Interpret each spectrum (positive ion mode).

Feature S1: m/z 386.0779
mid-size peaks	138.055 [C7H8NO2+], 151.008, 192.063, 205.074, 252.029, 335.085
big peaks	135.055 [C7H7N2O+], 151.049 [C5H6F3N2+], 234.019, 236.034, 334.079, 368.067 [C16H13F3N3O2S+ (loss of H2O)], 369.069, 386.077 [precursor]
Result: Likely formula C16H14F3N3O3S ([M+H]+, ion C16H15F3N3O3S+). Likely class: Benzimidazoles. It comes off at 3.9 min.
Possible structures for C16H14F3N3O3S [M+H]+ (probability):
  Cc1c(OCC(F)(F)F)ccnc1CS(=O)c1nc2ccc(O)cc2[nH]1 (0.16)
  OCc1c(OCC(F)(F)F)ccnc1CSc1nc2c(O)cccc2[nH]1 (in silico) (0.04)
  none of these (0.80)

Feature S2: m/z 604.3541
mid-size peaks	195.122 [C8H19O5+], 287.149 [C14H23O6+]
big peaks	111.044 [C6H7O2+], 133.085 [C6H13O3+], 151.096 [C6H15O4+], 155.070 [C8H11O3+], 173.080 [C8H13O4+], 175.097 [C8H15O4+], 177.111 [C8H17O4+], 199.097 [C10H15O4+], 229.154, 261.134 [C12H21O6+], 305.159 [C14H25O7+], 587.327 [C26H51O14+ (loss of NH3)]
Result: Likely formula C26H50O14 ([M+NH4]+, ion C26H54NO14+). It comes off at 3.9 min.

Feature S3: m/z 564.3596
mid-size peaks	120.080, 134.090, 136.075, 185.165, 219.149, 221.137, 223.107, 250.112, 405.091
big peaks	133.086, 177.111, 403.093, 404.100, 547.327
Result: Likely dodecaethylene glycol, OCCOCCOCCOCCOCCOCCOCCOCCOCCOCCOCCOCCO (C24H50O13, [M+NH4]+). It comes off at 3.9 min.

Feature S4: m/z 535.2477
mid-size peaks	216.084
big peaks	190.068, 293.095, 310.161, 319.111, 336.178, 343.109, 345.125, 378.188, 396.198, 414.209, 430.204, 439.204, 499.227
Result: Neutral losses: 2 H2O to 499.227. It comes off at 3.9 min.

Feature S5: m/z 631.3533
mid-size peaks	125.059 [C7H9O2+], 136.075, 159.090, 199.096 [C10H15O4+], 256.141, 284.136, 631.352 [precursor]
big peaks	99.043 [C5H7O2+], 111.045 [C6H7O2+], 133.085 [C6H13O3+], 155.069, 173.081 [C8H13O4+], 177.111 [C8H17O4+], 229.153
Result: Best ion formula, uncertain: C28H55O15+. Another ion of the same compound would help confirm this. It comes off at 4.0 min.

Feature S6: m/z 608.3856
mid-size peaks	127.039 [C6H7O3+], 136.076, 159.090, 175.096 [C8H15O4+], 215.140, 221.136, 233.149, 247.111 [C18H15O+], 591.360 [C26H55O14+ (loss of NH3)]
big peaks	120.082, 133.085 [C6H13O3+], 177.112 [C8H17O4+], 178.115, 592.372
Result: Best ion formula, uncertain: C26H58NO14+. It comes off at 4.1 min.

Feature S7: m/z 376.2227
mid-size peaks	104.055, 121.084, 129.101, 189.073, 219.149 [C13H19N2O+ (loss of C7H11NO3)], 245.129 [C14H17N2O2+ (loss of C6H13NO2)], 245.184, 319.165 [C17H23N2O4+ (loss of C3H7N)]
big peaks	120.081 [C8H10N+], 172.115, 188.069 [C6H10N3O4+ (loss of C14H20)], 217.136 [C13H17N2O+ (loss of C7H13NO3)], 229.155 [C11H21N2O3+ (loss of C9H9NO)], 263.139 [C14H19N2O3+ (loss of C6H11NO)]
Result: Likely formula C20H29N3O4 ([M+H]+, ion C20H30N3O4+). A better scan would help confirm this. It comes off at 4.1 min.
Possible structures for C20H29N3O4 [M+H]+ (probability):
  Phe-Pro-Ile, CCC(C)C(NC(=O)C1CCCN1C(=O)C(N)Cc1ccccc1)C(=O)O (0.16)
  CC(C)C(NC(=O)C1CCN(C(=O)C(N)Cc2ccccc2)CC1)C(=O)O (0.08)
  none of these (0.76)

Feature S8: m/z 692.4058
mid-size peaks	99.043 [C5H7O2+], 111.044 [C6H7O2+], 131.069, 175.097 [C8H15O4+], 199.093, 221.136, 305.160 [C14H25O7+], 676.386
big peaks	133.085 [C6H13O3+], 155.070 [C8H11O3+], 156.076, 173.080, 177.111, 675.377 [C30H59O16+ (loss of NH3)]
Result: Best ion formula, uncertain: C30H62NO16+. It comes off at 4.1 min.

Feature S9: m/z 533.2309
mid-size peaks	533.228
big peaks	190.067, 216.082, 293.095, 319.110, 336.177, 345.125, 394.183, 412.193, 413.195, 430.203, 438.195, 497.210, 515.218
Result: Formula candidates: C30H33N2O7+, score 0.21. Neutral losses: H2O to 515.218, 2 H2O to 497.210. It comes off at 4.2 min.

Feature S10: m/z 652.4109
mid-size peaks	131.068, 134.085, 178.113, 179.128 [C8H19O4+], 197.121, 201.118, 229.157
big peaks	120.081, 133.085 [C6H13O3+], 136.076, 177.112 [C8H17O4+], 221.132 [C17H17+], 635.384 [C28H59O15+ (loss of NH3)], 652.404
Result: Best ion formula, uncertain: C28H62NO15+. It comes off at 4.2 min.

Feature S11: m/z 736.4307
mid-size peaks	173.082 [C8H13O4+], 199.096 [C10H15O4+], 349.180 [C23H25O3+], 370.085, 720.400 [C31H62NO17+ (loss of CH4)]
big peaks	99.043 [C5H7O2+], 133.085 [C6H13O3+], 155.069, 175.095, 177.111 [C8H17O4+], 221.136, 584.110, 719.402 [C32H63O17+ (loss of NH3)], 736.436 [precursor]
Result: Likely formula C32H62O17 ([M+NH4]+, ion C32H66NO17+). A better scan would help confirm this. It comes off at 4.3 min.

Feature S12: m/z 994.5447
small peaks	126.054, 195.111, 227.173 [C8H19N8+], 421.277, 508.240, 574.268, 637.278, 750.362
mid-size peaks	671.322, 672.328, 770.381
big peaks	768.376, 769.380, 994.545 [precursor]
Result: Best ion formula, uncertain: C46H76N9O15+. It comes off at 4.3 min.

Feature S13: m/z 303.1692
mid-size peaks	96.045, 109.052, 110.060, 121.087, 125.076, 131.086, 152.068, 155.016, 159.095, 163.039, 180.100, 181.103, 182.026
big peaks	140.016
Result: Best ion formula, uncertain: C15H24N2NaO3+. A better scan would help confirm this. Much of the strong signal is not assigned to this ion. It comes off at 4.4 min.

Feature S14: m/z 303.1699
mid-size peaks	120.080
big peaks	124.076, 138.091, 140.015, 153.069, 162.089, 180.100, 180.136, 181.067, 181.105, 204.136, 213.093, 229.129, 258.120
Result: Best ion formula, uncertain: C17H23N2O3+. A better scan would help confirm this. Much of the strong signal is not assigned to this ion. It comes off at 4.5 min.

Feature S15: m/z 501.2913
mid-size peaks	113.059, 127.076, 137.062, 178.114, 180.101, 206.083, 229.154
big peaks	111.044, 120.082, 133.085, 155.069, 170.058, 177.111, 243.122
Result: Small ions: 120.082 C8H10N+. Possible markers: 120.082 (phenylalanine immonium). It comes off at 4.5 min.

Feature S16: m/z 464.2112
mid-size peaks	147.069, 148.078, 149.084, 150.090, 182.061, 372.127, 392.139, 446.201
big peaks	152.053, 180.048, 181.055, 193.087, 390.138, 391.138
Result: Formula candidates: C19H34N3O8S+, score 0.09. Neutral losses: H2O to 446.201. It comes off at 4.6 min.

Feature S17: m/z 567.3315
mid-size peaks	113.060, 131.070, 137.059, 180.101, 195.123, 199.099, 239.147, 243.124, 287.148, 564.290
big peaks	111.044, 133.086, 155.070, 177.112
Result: Formula candidates: C29H47N2O9+, score 0.08. It comes off at 4.7 min.

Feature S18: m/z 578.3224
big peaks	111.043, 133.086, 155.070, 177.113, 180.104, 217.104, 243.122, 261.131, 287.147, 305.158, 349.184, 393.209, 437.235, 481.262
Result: Unknown. It comes off at 4.7 min.

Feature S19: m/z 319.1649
mid-size peaks	106.065 [C7H8N+], 120.080 [C8H10N+ (loss of C9H13NO4)], 132.080 [C9H10N+ (loss of C8H13NO4)], 135.067, 136.075 [C8H10NO+ (loss of C9H13NO3)], 149.080, 167.089, 195.084, 259.142
big peaks	134.060 [C8H8NO+ (loss of C9H15NO3)], 148.075 [C9H10NO+ (loss of C8H13NO3)], 166.086 [C9H12NO2+ (loss of C8H11NO2)], 176.069, 194.081 [C10H12NO3+ (loss of C7H11NO)]
Result: Likely formula C17H22N2O4 ([M+H]+, ion C17H23N2O4+). It comes off at 4.8 min.

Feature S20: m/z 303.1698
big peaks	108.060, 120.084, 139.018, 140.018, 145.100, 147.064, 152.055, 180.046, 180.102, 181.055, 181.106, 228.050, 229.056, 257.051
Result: Best ion formula, uncertain: C17H23N2O3+. A better scan would help confirm this. Much of the strong signal is not assigned to this ion. It comes off at 4.8 min.

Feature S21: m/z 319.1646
small peaks	107.072 [C4H11O3+], 132.080 [C9H10N+ (loss of C8H13NO4)]
mid-size peaks	106.066 [C7H8N+], 124.075, 135.066 [C5H11O4+ (loss of C12H12N2)], 149.080, 167.090, 195.083, 259.142
big peaks	134.060 [C8H8NO+ (loss of C9H15NO3)], 148.075 [C9H10NO+ (loss of C8H13NO3)], 166.086 [C9H12NO2+ (loss of C8H11NO2)], 176.070, 194.080 [C10H12NO3+ (loss of C7H11NO)]
Result: Likely formula C17H22N2O4 ([M+H]+, ion C17H23N2O4+). It comes off at 5.0 min.

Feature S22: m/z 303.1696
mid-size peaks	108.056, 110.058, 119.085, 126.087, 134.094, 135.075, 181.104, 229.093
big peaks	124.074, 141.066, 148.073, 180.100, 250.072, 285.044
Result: Best ion formula, uncertain: C17H23N2O3+. A better scan would help confirm this. Much of the strong signal is not assigned to this ion. It comes off at 5.0 min.

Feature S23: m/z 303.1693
mid-size peaks	120.080 [C8H10N+ (loss of C9H13NO3)], 134.095, 150.087, 159.120, 164.055, 171.119, 227.116, 243.126, 257.110, 285.039
big peaks	124.075 [C7H10NO+ (loss of C10H13NO2)], 180.102 [C10H14NO2+ (loss of C7H9NO)], 181.100, 239.036
Result: Best ion formula, uncertain: C17H23N2O3+. A better scan would help confirm this. It comes off at 5.0 min.

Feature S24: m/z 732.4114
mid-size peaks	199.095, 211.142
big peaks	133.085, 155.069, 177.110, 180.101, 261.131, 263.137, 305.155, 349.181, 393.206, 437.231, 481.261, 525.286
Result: Not annotated. It comes off at 5.1 min.

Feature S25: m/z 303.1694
small peaks	159.079 [C6H11N2O3+ (loss of C11H12)]
mid-size peaks	96.081 [C6H10N+], 107.072, 121.086 [C5H13O3+ (loss of C12H10N2)], 124.076 [C7H10NO+ (loss of C10H13NO2)], 136.109, 138.091 [C8H12NO+ (loss of C9H11NO2)], 162.089, 167.068, 181.106, 195.089, 196.089
big peaks	120.080, 180.101 [C10H14NO2+ (loss of C7H9NO)]
Result: Best ion formula, uncertain: C17H23N2O3+. A better scan would help confirm this. It comes off at 5.1 min.

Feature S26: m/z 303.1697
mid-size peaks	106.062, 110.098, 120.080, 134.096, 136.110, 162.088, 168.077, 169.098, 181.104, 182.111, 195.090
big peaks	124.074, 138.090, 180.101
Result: Best ion formula, uncertain: C17H23N2O3+. A better scan would help confirm this. It comes off at 5.2 min.

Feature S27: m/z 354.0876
small peaks	120.062, 152.016, 238.030
mid-size peaks	106.065 [C7H8N+], 136.075 [C8H10NO+], 204.061, 205.070, 237.037, 238.095, 321.107, 322.108, 354.085
big peaks	119.060 [C7H7N2+], 236.034
Result: Likely Cc1c(OCC(F)(F)F)ccnc1CSc1nc2ccccc2[nH]1 (C16H14F3N3OS, [M+H]+). Likely class: Benzimidazoles. It comes off at 5.2 min.
Possible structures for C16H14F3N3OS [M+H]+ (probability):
  Cc1c(OCC(F)(F)F)ccnc1CSc1nc2ccccc2[nH]1 (0.81)
  none of these (0.19)

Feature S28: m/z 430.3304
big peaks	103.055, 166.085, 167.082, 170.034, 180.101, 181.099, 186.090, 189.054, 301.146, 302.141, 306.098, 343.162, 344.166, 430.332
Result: Best ion formula, uncertain: C27H44NO3+. A better scan would help confirm this. Much of the strong signal is not assigned to this ion. It comes off at 5.3 min.

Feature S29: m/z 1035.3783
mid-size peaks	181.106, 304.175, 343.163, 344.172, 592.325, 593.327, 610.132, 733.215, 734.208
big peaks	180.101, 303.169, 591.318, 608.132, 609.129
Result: Best ion formula, uncertain: C44H60N12NaO12S2+. Another ion of the same compound would help confirm this. It comes off at 5.3 min.

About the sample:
Organisms in the study include: Homo sapiens, Rattus norvegicus
Acquired on: maXis
Preparation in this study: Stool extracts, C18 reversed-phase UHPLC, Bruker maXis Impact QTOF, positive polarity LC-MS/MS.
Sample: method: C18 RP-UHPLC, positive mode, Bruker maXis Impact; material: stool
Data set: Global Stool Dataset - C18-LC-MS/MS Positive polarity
Keywords: Stool
